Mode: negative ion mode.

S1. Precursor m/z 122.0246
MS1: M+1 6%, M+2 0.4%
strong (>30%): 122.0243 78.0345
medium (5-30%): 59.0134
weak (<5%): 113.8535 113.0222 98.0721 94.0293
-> [M-H]- of C6H5NO2; best candidate, uncertain: nicotinic acid, O=C(O)c1cccnc1. (p = 0.52). Retention 168 s. Collision energy 35.
Candidates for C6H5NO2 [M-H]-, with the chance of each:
  nicotinic acid, O=C(O)c1cccnc1 (0.52)
  Isonicotinic acid, O=C(O)c1ccncc1 (0.06)
  2-hydroxyazepin-4-one, O=c1cccnc(O)c1 (0.06)
  something else (0.36)
Peak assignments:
  122.0243 C6H4NO2- (precursor)
  94.0293 C5H4NO- (CO lost)
  78.0345 C5H4N- (CO2 lost)

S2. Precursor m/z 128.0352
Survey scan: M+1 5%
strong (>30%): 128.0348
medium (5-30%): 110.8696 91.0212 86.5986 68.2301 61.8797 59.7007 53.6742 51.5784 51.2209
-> Ion formula C5H6NO3-; adduct and structure open. This scan alone may not settle the call. Much of the strong signal is not assigned to this ion. Retention 168 s. Collision energy 35.

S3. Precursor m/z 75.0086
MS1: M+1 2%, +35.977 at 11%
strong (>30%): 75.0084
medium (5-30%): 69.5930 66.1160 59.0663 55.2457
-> Ion formula C2H3O3-; adduct and structure open. This scan alone may not settle the call. Retention 168 s. Collision energy 35.

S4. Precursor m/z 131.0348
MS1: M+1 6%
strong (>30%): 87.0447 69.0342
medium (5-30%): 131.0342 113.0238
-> [M-H]- of C5H8O4; best candidate, uncertain: Glutaric acid, O=C(O)CCCC(=O)O. (p = 0.65). Retention 169 s. Collision energy 35.
Candidates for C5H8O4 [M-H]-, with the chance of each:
  Glutaric acid, O=C(O)CCCC(=O)O (0.65)
  Methylsuccinic acid, CC(CC(=O)O)C(=O)O (0.04)
  2-hydroxy-2-methyl-3-oxobutanoic acid, CC(=O)C(C)(O)C(=O)O (0.03)
  something else (0.28)
Peak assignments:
  131.0342 C5H7O4- (precursor)
  113.0238 C5H5O3- (H2O lost)
  87.0447 C4H7O2- (CO2 lost)
  69.0342 C4H5O- (CH2O3 lost)

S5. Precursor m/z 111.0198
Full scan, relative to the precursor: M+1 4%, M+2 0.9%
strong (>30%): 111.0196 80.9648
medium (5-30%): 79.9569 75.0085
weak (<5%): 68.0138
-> Ion formula C4H3N2O2-; adduct and structure open. This scan alone may not settle the call. Much of the strong signal is not assigned to this ion. Retention 170 s. Collision energy 35.

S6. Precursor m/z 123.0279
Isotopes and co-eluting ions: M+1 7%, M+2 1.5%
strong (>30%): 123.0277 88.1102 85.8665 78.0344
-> Tentative composition C6H4NO2-. What was isolated is the M+1 isotope of that ion. (p = 0.70). Retention 171 s. Collision energy 35.

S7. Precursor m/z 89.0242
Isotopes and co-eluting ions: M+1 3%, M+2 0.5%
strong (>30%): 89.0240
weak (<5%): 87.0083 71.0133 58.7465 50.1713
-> [M-H]- of C3H6O3, probably Lactic acid, CC(O)C(=O)O. Retention 171 s. Collision energy 35.

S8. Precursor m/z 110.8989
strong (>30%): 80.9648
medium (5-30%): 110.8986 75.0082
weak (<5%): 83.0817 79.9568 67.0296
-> Reads as inorganic or metal-containing ion. (p = 0.80) The spectrum may be mixed. Retention 172 s. Collision energy 35.

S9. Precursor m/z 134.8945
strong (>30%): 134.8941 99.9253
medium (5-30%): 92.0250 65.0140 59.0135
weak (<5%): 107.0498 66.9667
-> Formula: undetermined. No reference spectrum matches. Retention 172 s. Collision energy 35.

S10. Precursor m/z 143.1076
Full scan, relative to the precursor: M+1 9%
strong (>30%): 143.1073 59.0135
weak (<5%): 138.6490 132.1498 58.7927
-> Ion C8H15O2-, likely [M-H]- of C8H16O2; structure open. This scan alone may not settle the call. (p = 0.75). Retention 173 s. Collision energy 35.
Candidates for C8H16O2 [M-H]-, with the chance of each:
  Hexyl acetate, CCCCCCOC(C)=O (0.22)
  something else (0.78)
Peak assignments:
  143.1073 C8H15O2- (precursor)
  59.0135 C2H3O2- (C6H12 lost)

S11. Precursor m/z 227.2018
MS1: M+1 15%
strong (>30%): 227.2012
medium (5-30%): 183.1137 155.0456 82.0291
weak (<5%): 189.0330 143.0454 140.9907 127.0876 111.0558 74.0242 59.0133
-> Ion formula C14H27O2-; adduct and structure open. May be an in-source fragment. Retention 174 s. Collision energy 35.

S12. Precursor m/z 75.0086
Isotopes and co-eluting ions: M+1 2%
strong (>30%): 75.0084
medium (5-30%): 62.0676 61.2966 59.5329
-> Ion formula C2H3O3-; adduct and structure open. This scan alone may not settle the call. Retention 174 s. Collision energy 35.

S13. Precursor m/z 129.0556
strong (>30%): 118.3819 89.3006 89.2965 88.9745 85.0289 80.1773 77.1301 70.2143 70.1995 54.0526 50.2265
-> Tentative composition C6H9O3-. Much of the strong signal is not assigned to this ion. The spectrum may be mixed. Retention 175 s. Collision energy 35.

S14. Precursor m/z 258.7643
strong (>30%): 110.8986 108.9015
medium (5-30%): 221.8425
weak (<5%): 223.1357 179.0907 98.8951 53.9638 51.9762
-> Reads as inorganic or metal-containing ion. (p = 0.80). Retention 176 s. Collision energy 35.

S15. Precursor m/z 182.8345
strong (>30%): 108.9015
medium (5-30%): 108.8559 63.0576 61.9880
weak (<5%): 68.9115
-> Reads as inorganic or metal-containing ion. (p = 0.65). Retention 176 s. Collision energy 35.

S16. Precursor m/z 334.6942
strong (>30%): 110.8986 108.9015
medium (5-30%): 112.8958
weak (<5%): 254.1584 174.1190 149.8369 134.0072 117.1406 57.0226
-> Reads as inorganic or metal-containing ion. (p = 0.80). Retention 176 s. Collision energy 35.

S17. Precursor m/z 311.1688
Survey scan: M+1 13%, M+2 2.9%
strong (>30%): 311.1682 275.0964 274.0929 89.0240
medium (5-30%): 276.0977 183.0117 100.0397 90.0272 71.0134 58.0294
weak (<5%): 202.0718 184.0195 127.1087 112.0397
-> Ion formula C17H27O3S-; adduct and structure open. This scan alone may not settle the call. Retention 178 s. Collision energy 35.

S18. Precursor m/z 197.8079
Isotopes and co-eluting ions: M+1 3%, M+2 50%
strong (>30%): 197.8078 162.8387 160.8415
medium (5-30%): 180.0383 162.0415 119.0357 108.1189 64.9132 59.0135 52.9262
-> Reads as inorganic or metal-containing ion. (p = 0.80). Retention 178 s. Collision energy 35.

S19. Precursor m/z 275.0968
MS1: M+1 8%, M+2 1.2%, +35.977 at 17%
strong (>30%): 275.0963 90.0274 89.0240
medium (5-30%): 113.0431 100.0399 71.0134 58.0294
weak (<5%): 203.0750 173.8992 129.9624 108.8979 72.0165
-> Ion C11H16NO7-, likely [M-H]- of C11H17NO7; structure open. What was isolated is the M+1 isotope of that ion. (p = 0.92). Retention 180 s. Collision energy 35.

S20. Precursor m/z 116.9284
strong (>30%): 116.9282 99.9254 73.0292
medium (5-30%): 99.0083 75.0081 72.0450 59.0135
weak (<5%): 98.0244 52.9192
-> Formula: undetermined. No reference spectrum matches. The spectrum may be mixed. Retention 180 s. Collision energy 35.

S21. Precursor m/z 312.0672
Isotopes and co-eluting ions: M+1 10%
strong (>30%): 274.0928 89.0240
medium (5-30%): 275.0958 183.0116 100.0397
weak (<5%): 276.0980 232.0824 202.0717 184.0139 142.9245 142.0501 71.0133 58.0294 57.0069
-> Ion C11H17ClNO7-, likely [M+Cl]- of C11H17NO7; structure open. What was isolated is the M+2 isotope of that ion. (p = 0.84). Retention 181 s. Collision energy 35.

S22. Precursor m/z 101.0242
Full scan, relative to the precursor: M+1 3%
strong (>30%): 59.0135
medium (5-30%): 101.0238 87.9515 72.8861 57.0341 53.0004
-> Tentative composition C4H5O3-. (p = 0.89). Retention 181 s. Collision energy 35.
Peak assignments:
  101.0238 C4H5O3- (precursor)
  59.0135 C2H3O2- (C2H2O lost)
  57.0341 C3H5O- (CO2 lost)

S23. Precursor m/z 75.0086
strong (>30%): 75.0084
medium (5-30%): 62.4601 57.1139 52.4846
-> Ion formula C2H3O3-; adduct and structure open. This scan alone may not settle the call. Retention 181 s. Collision energy 35.

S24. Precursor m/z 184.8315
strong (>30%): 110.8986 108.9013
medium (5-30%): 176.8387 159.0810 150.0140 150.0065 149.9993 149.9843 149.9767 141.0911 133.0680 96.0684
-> Reads as inorganic or metal-containing ion. (p = 0.80). Retention 182 s. Collision energy 35.

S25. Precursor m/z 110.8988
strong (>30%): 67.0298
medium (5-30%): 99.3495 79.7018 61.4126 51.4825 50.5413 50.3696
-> Reads as inorganic or metal-containing ion. This scan alone may not settle the call. (p = 0.78). Retention 182 s. Collision energy 35.

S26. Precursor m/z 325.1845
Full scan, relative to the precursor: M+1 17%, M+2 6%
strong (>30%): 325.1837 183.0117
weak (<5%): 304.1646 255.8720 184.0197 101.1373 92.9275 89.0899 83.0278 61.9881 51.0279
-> Ion C18H29O3S-, likely [M-H]- of C18H30O3S; structure open. (p = 0.86). Retention 183 s. Collision energy 35.
Candidates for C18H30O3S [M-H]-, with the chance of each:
  4-dodecan-3-ylbenzenesulfonic acid, CCCCCCCCCC(CC)c1ccc(S(=O)(=O)O)cc1 (0.14)
  4-dodecan-2-ylbenzenesulfonic acid, CCCCCCCCCCC(C)c1ccc(S(=O)(=O)O)cc1 (0.10)
  Dodecylbenzenesulfonic acid, CCCCCCCCCCCCc1ccc(S(=O)(=O)O)cc1 (0.08)
  4-dodecan-6-ylbenzenesulfonic acid, CCCCCCC(CCCCC)c1ccc(S(=O)(=O)O)cc1 (0.06)
  4-dodecan-5-ylbenzenesulfonic acid, CCCCCCCC(CCCC)c1ccc(S(=O)(=O)O)cc1 (0.05)
  something else (0.57)
Peak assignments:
  325.1837 C18H29O3S- (precursor)
  183.0117 C8H7O3S-

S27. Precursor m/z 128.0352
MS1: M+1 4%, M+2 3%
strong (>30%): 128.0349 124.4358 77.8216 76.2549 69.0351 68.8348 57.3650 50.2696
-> Ion formula C5H6NO3-; adduct and structure open. This scan alone may not settle the call. Much of the strong signal is not assigned to this ion. Retention 184 s. Collision energy 35.

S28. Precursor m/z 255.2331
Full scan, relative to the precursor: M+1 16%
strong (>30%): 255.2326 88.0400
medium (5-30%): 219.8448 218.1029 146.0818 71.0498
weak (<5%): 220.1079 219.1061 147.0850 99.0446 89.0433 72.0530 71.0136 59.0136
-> Ion formula C16H31O2-; adduct and structure open. May be an in-source fragment. Retention 184 s. Collision energy 35.

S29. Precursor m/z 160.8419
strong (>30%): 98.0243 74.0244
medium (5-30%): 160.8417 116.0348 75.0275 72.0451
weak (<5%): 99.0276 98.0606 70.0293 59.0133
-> Formula: undetermined. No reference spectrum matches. Retention 185 s. Collision energy 35.

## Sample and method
Species: Vibrio cholerae
MS platform: Thermo Fusion Orbitrap
Material: bacterial cells
Strain: N16961 background
Method: hilic neg
This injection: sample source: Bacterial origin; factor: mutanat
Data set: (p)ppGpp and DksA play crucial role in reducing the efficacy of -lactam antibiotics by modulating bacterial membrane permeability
